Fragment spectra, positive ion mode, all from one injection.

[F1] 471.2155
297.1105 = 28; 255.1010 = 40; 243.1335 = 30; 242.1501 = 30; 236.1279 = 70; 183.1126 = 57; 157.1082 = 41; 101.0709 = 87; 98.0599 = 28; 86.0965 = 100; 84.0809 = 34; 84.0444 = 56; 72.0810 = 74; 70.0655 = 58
By mass alone: 157.1082 C6H13N4O+, 101.0709 C4H9N2O+, 86.0965 C5H12N+, 84.0809 C5H10N+, 84.0444 C4H6NO+, 72.0810 C4H10N+, 70.0655 C4H8N+. Commonly read as 86.0965 (leucine or isoleucine immonium), 84.0809 (lysine or pipecolate immonium), 84.0444 (glutamate or glutamine fragment), though other structures fit. No confident formula. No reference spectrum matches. tR 2.5 min.

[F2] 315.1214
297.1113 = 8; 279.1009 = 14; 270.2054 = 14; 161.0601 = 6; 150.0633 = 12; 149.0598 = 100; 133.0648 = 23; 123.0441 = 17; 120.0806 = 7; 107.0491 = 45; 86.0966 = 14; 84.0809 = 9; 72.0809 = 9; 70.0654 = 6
Losses from the precursor: 2 H2O to 279.1009. By mass alone: 123.0441 C7H7O2+, 120.0806 C8H10N+, 107.0491 C7H7O+, 86.0966 C5H12N+, 84.0809 C5H10N+, 72.0809 C4H10N+, 70.0654 C4H8N+. No confident formula. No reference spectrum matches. tR 2.5 min.

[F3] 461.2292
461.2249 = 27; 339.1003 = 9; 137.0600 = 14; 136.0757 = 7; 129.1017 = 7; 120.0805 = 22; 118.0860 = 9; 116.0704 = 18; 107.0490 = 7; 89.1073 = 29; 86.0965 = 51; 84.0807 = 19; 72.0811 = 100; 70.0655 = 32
By mass alone: 136.0757 C8H10NO+, 120.0805 C8H10N+, 118.0860 C5H12NO2+, 116.0704 C5H10NO2+, 107.0490 C7H7O+, 89.1073 C4H13N2+, 86.0965 C5H12N+, 84.0807 C5H10N+, 72.0811 C4H10N+, 70.0655 C4H8N+. Commonly read as 120.0805 (phenylalanine immonium), 86.0965 (leucine or isoleucine immonium), 84.0807 (lysine or pipecolate immonium), though other structures fit. Ranked ion formulas (unconfirmed): C25H29N6O3+ (score 0.16, explains 93%); C24H33N2O7+ (score 0.11, explains 87%). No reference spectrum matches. tR 2.5 min.

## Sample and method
Organism: Mus musculus
MS platform: Q Exactive
Study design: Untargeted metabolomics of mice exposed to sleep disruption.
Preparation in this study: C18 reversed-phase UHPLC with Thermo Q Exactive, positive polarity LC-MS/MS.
Strain: C57BL/6N
Method: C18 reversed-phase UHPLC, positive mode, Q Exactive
Treatment: sleep disruption (group not specified)
Dataset: ONR MouseStudy
